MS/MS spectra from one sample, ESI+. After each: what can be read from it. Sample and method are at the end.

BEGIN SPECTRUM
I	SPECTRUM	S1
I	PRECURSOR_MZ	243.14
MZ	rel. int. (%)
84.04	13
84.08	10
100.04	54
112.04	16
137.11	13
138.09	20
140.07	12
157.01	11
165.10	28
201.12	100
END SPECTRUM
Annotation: [M+H]+ of C11H18N2O4; best candidate, uncertain: UNII-73HDP58ZFK, CC(=O)N(O)CCCCCN1C(=O)CCC1=O. Elutes at 2.3 min.
Chance of each structure for C11H18N2O4 [M+H]+: UNII-73HDP58ZFK, CC(=O)N(O)CCCCCN1C(=O)CCC1=O 0.64 | none of these 0.36

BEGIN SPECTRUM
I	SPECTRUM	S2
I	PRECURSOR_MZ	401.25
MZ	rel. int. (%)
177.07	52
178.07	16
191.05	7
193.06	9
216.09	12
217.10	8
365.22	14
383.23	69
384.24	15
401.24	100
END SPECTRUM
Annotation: Likely formula C23H32N2O4 ([M+H]+, ion C23H33N2O4+). Elutes at 2.7 min.

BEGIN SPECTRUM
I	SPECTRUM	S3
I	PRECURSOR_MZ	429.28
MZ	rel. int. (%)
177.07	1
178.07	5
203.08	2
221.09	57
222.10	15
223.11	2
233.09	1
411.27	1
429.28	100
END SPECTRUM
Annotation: Tentative composition C25H37N2O4+. Elutes at 2.9 min.

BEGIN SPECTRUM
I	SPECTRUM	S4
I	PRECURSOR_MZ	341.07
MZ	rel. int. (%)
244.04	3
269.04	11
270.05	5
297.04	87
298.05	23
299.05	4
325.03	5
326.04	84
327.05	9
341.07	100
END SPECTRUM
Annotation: [M+H]+ of C18H12O7; a weak lead is COc1ccc(O)c2c(=O)c3c(O)cc4c(c3oc12)C1C=COC1O4 or something close to it. Likely class: Benzopyrans. Elutes at 3.1 min.
Chance of each structure for C18H12O7 [M+H]+: COc1ccc(O)c2c(=O)c3c(O)cc4c(c3oc12)C1C=COC1O4 0.28 | COc1cc2c(c3oc4c(O)ccc(O)c4c(=O)c13)C1C=COC1O2 0.18 | none of these 0.54

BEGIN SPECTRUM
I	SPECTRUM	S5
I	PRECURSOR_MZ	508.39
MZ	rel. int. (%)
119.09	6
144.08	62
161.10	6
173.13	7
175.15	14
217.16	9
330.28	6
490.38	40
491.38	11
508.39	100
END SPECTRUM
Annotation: [M+H]+ of C32H49N3O2, probably CC1(O)CCC2(CCC(=O)NCCc3c[nH]c4ccccc34)C(NCC3CCCCC3)CC(C)(C)C2C1. Likely class: Carboxylic acids and derivatives. Elutes at 3.4 min.
Chance of each structure for C32H49N3O2 [M+H]+: CC1(O)CCC2(CCC(=O)NCCc3c[nH]c4ccccc34)C(NCC3CCCCC3)CC(C)(C)C2C1 0.72 | none of these 0.28

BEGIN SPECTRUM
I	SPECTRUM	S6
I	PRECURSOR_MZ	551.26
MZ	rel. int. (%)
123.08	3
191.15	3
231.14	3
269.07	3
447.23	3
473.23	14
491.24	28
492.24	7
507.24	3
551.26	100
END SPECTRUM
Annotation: Tentative composition C30H40NaO8+. Elutes at 3.6 min.
Chance of each structure for C30H40O8 [M+Na]+: CC(=O)OC1CC(C(C)C2CC(C)=C(C)C(=O)O2)C2(C)CCC3C(CC4OC45C(O)C=CC(=O)C35C)C12O 0.05 | CC(=O)OC1C=C(C(C)C2CC(C)=C(C)C(=O)O2)C2(C)CCC3C(CC(O)C4(O)CC=CC(=O)C34C)C12O 0.05 | none of these 0.90

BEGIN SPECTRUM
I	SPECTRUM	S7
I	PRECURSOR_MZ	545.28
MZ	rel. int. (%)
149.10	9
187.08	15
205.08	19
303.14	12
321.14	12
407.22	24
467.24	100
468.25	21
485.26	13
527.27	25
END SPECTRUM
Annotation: Tentative composition C30H41O9+. Elutes at 3.7 min.

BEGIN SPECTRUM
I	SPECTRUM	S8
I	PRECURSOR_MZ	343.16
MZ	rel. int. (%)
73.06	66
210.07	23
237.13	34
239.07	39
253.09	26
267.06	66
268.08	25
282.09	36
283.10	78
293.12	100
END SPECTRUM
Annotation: Tentative composition C20H23O5+. Elutes at 3.7 min.
Chance of each structure for C20H22O5 [M+H]+: Homoegonol, COc1ccc(-c2cc3cc(CCCO)cc(OC)c3o2)cc1OC 0.14 | none of these 0.86

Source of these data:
Acquired on: Maxis II HD Bruker q-TOF
Preparation in this study: Pooled natural product standards from 96-well plates; single LC method for both polarities; Maxis II HD Bruker q-TOF, positive ESI, data-dependent MS/MS.
This injection: run type: standard
Title: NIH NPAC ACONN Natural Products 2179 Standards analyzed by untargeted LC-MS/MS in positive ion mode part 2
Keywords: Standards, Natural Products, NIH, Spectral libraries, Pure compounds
